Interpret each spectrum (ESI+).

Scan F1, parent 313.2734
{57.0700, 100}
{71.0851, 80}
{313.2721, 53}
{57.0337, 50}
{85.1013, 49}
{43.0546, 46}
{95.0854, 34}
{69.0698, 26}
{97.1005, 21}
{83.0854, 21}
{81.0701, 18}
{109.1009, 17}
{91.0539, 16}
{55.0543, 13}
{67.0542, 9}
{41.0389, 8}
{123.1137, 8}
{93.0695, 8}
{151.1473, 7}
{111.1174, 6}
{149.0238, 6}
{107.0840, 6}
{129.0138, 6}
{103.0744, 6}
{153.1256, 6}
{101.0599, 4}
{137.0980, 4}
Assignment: Probably MG 16:0, C19H38O4, as [M+H-H2O]+.
Assigned peaks: 313.2721 C19H37O3+ precursor | 151.1473 C11H19+ | 111.1174 C8H15+ | 109.1009 C8H13+ | 103.0744 C5H11O2+ | 101.0599 C5H9O2+ | 97.1005 C7H13+ | 95.0854 C7H11+ | 93.0695 C7H9+ | 91.0539 C7H7+ | 85.1013 C6H13+ | 83.0854 C6H11+ | 81.0701 C6H9+ | 71.0851 C5H11+ | 69.0698 C5H9+ | 67.0542 C5H7+ | 57.0700 C4H9+ | 57.0337 C3H5O+ | 55.0543 C4H7+ | 43.0546 C3H7+ | 41.0389 C3H5+

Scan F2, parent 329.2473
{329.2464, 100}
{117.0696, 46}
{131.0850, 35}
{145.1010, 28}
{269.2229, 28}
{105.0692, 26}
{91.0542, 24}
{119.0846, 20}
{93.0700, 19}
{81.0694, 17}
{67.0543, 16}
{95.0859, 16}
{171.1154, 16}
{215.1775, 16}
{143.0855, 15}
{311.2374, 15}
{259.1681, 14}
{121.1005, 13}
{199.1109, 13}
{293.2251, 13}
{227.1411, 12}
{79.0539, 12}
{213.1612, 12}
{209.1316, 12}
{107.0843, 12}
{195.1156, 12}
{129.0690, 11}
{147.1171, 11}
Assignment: Probably FA 22:5;O, C22H34O3, as [M+H-H2O]+.
Assigned peaks: 329.2464 C22H33O2+ precursor | 311.2374 C22H31O+ | 293.2251 C22H29+ | 259.1681 C17H23O2+ | 199.1109 C14H15O+ | 147.1171 C11H15+ | 145.1010 C11H13+ | 143.0855 C11H11+ | 131.0850 C10H11+ | 129.0690 C10H9+ | 121.1005 C9H13+ | 119.0846 C9H11+ | 117.0696 C9H9+ | 105.0692 C8H9+ | 95.0859 C7H11+ | 93.0700 C7H9+ | 91.0542 C7H7+ | 81.0694 C6H9+ | 79.0539 C6H7+ | 67.0543 C5H7+

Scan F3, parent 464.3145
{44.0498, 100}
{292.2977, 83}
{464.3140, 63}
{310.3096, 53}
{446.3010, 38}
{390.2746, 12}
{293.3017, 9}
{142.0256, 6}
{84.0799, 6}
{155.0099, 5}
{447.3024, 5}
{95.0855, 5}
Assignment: Probably LPE O-18:2, C23H46NO6P, as [M+H]+.
Assigned peaks: 464.3140 C23H47NO6P+ precursor | 446.3010 C23H45NO5P+ | 390.2746 C20H41NO4P+ | 310.3096 C20H40NO+ | 155.0099 C3H8O5P+ | 142.0256 C2H9NO4P+ | 95.0855 C7H11+ | 84.0799 C5H10N+ | 44.0498 C2H6N+

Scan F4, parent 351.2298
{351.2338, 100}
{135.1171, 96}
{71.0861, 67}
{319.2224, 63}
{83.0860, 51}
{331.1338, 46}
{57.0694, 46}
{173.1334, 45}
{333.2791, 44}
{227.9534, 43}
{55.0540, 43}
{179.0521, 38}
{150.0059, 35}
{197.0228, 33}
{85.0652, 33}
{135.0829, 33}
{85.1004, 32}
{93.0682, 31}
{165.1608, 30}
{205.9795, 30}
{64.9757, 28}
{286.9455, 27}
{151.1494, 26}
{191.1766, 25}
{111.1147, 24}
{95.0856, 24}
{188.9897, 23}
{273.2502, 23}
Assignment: Small ions: 135.1171 C10H15+, 95.0856 C7H11+, 85.1004 C6H13+, 85.0652 C5H9O+, 83.0860 C6H11+, 71.0861 C5H11+, 57.0694 C4H9+, 55.0540 C4H7+. No confident formula. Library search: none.

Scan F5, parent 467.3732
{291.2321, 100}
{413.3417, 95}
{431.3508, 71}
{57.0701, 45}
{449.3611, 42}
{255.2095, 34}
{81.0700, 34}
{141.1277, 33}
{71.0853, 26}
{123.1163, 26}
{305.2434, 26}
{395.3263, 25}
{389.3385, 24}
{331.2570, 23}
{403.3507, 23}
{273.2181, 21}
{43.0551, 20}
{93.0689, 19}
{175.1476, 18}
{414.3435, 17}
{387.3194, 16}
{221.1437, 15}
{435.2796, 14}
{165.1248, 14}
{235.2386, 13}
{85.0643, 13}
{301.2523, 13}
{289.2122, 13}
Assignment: Tentative composition C28H51O5+. This spectrum alone may not be enough to confirm it.
Assigned peaks: 449.3611 C28H49O4+ | 431.3508 C28H47O3+ | 413.3417 C28H45O2+ | 291.2321 C19H31O2+ | 255.2095 C19H27+ | 175.1476 C13H19+ | 141.1277 C9H17O+ | 123.1163 C9H15+ | 93.0689 C7H9+ | 85.0643 C5H9O+ | 81.0700 C6H9+ | 71.0853 C5H11+ | 57.0701 C4H9+ | 43.0551 C3H7+

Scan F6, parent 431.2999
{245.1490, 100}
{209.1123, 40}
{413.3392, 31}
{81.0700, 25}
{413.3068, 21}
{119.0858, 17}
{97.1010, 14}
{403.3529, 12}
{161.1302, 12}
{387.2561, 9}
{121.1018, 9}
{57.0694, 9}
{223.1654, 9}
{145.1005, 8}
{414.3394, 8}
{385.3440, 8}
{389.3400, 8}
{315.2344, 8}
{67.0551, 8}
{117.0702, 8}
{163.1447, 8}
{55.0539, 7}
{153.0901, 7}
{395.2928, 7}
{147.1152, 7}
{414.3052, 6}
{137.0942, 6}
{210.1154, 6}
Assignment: Small ions: 145.1005 C11H13+, 119.0858 C9H11+, 117.0702 C9H9+, 97.1010 C7H13+, 81.0700 C6H9+, 57.0694 C4H9+, 55.0539 C4H7+. No confident formula. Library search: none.

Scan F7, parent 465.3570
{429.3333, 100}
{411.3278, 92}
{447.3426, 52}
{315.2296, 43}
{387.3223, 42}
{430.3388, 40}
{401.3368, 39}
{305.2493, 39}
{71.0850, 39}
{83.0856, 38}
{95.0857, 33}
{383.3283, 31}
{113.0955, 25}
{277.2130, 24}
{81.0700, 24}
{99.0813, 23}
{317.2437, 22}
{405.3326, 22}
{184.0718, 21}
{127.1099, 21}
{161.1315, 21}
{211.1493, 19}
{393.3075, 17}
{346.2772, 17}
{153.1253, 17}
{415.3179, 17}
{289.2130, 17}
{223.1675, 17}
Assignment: Small ions: 161.1315 C12H17+, 95.0857 C7H11+, 83.0856 C6H11+, 81.0700 C6H9+, 71.0850 C5H11+. No confident formula. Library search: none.

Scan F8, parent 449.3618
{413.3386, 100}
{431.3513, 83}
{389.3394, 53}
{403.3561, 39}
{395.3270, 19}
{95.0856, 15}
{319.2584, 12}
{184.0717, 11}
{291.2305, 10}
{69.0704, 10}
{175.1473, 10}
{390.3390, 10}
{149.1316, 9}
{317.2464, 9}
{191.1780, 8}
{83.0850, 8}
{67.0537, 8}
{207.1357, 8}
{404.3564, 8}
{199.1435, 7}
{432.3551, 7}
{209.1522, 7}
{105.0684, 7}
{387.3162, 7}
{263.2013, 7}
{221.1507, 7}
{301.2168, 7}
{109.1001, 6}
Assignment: Tentative composition C28H49O4+.
Assigned peaks: 431.3513 C28H47O3+ | 403.3561 C27H47O2+ | 389.3394 C26H45O2+ | 317.2464 C21H33O2+ | 291.2305 C19H31O2+ | 209.1522 C13H21O2+ | 191.1780 C14H23+ | 184.0717 C9H12O4+• | 175.1473 C13H19+ | 149.1316 C11H17+ | 109.1001 C8H13+ | 95.0856 C7H11+ | 83.0850 C6H11+ | 69.0704 C5H9+ | 67.0537 C5H7+

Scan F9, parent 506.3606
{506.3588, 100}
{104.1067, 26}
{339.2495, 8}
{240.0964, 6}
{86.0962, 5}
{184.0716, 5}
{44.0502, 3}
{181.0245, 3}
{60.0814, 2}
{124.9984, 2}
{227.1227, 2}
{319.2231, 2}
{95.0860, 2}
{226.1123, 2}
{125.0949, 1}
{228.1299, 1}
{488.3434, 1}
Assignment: Small ions: 104.1067 C5H14NO+, 86.0962 C5H12N+. Often a marker: 104.1067 (choline); isomers are possible. No confident formula. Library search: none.

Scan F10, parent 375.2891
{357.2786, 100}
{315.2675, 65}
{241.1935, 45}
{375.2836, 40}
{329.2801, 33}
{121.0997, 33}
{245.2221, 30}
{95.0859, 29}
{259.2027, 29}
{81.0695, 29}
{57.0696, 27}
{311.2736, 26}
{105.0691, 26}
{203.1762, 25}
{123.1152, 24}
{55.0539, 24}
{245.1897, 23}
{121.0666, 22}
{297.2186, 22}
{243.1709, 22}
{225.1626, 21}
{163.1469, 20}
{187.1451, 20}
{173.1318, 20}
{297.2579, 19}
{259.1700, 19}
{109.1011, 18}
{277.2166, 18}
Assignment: Ion formula C24H39O3+; adduct and structure open.

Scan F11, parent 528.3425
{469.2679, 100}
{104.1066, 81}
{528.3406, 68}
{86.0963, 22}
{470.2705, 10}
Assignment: Probably LPC O-18:2, C26H52NO6P, as [M+Na]+.
Assigned peaks: 528.3406 C26H52NNaO6P+ precursor | 469.2679 C23H43NaO6P+ | 104.1066 C5H14NO+ | 86.0963 C5H12N+

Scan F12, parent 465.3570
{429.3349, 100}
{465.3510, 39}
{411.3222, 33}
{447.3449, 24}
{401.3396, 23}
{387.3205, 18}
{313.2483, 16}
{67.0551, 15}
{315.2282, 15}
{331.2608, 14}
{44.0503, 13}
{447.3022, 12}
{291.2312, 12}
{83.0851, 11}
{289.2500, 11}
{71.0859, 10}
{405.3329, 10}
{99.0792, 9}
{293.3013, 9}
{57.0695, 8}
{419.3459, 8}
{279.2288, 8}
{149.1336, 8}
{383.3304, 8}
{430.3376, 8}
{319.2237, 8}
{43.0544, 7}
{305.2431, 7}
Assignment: Tentative composition C28H49O5+. This spectrum alone may not be enough to confirm it.
Assigned peaks: 465.3510 C28H49O5+ precursor | 447.3449 C28H47O4+ | 429.3349 C28H45O3+ | 401.3396 C27H45O2+ | 383.3304 C27H43O+ | 291.2312 C19H31O2+ | 83.0851 C6H11+ | 71.0859 C5H11+ | 57.0695 C4H9+ | 43.0544 C3H7+

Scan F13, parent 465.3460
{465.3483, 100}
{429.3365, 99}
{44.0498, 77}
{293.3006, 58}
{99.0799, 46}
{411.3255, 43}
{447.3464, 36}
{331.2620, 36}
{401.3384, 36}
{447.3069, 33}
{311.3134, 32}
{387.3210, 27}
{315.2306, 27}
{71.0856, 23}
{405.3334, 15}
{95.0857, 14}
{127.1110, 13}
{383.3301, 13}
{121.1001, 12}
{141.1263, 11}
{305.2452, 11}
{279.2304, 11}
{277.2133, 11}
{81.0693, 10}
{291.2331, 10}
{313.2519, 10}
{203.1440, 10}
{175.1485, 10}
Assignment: Small ions: 95.0857 C7H11+, 81.0693 C6H9+, 71.0856 C5H11+, 44.0498 C2H6N+. No confident formula. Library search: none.

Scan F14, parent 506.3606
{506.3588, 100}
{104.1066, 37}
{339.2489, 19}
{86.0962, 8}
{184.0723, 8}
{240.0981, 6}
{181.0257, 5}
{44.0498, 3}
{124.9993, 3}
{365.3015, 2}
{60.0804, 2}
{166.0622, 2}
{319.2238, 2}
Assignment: Probably LPC O-18:2, C26H52NO6P, as [M+H]+.
Assigned peaks: 506.3588 C26H53NO6P+ precursor | 240.0981 C8H19NO5P+ | 184.0723 C5H15NO4P+ | 181.0257 C5H10O5P+ | 166.0622 C5H13NO3P+ | 124.9993 C2H6O4P+ | 104.1066 C5H14NO+ | 86.0962 C5H12N+ | 60.0804 C3H10N+ | 44.0498 C2H6N+

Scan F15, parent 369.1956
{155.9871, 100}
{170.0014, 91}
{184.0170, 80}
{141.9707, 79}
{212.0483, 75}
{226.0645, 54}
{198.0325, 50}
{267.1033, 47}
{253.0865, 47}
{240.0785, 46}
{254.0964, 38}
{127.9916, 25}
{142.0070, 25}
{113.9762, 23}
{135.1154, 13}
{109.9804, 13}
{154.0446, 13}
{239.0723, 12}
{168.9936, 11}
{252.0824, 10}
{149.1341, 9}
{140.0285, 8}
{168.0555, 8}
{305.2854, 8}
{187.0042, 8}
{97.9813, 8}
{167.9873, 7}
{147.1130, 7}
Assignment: Ranked ion formulas (unconfirmed): C17H29N4O3S+ 0.20. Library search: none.

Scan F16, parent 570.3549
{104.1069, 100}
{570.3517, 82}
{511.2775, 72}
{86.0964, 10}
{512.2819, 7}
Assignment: A weak lead: LPC 20:2, C28H54NO7P, [M+Na]+.
Assigned peaks: 570.3517 C28H54NNaO7P+ precursor | 511.2775 C25H45NaO7P+ | 104.1069 C5H14NO+ | 86.0964 C5H12N+

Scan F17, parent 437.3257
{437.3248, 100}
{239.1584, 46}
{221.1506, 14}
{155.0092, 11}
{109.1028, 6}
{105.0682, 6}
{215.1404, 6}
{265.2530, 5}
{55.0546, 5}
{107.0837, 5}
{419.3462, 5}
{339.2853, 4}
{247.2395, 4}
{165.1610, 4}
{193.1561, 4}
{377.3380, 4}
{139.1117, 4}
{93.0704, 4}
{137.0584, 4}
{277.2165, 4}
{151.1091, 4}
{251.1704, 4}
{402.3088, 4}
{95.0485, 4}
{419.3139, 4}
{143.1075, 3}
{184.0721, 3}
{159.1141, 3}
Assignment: Small ions: 139.1117 C9H15O+, 55.0546 C4H7+. No confident formula. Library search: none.

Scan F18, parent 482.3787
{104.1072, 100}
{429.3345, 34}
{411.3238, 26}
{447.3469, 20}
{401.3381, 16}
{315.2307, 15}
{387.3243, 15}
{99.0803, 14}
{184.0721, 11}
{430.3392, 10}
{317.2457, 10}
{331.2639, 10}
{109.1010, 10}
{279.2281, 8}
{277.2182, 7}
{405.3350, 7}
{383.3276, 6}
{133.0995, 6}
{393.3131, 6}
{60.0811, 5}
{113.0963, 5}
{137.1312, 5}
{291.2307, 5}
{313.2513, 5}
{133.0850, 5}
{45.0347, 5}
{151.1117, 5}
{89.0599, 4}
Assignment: Small ions: 113.0963 C7H13O+, 109.1010 C8H13+, 104.1072 C5H14NO+, 99.0803 C6H11O+, 60.0811 C3H10N+. Often a marker: 104.1072 (choline); isomers are possible. No confident formula. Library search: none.

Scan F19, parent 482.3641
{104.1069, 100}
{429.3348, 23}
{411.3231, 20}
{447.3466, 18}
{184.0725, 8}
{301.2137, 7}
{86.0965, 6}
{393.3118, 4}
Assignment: Small ions: 104.1069 C5H14NO+, 86.0965 C5H12N+. Often a marker: 104.1069 (choline); isomers are possible. Ranked ion formulas (unconfirmed): C31H48NO3+ 0.39. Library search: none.

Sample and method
Sample origin: Homo sapiens
MS platform: 6545 Q-TOF LC/MS
Dataset: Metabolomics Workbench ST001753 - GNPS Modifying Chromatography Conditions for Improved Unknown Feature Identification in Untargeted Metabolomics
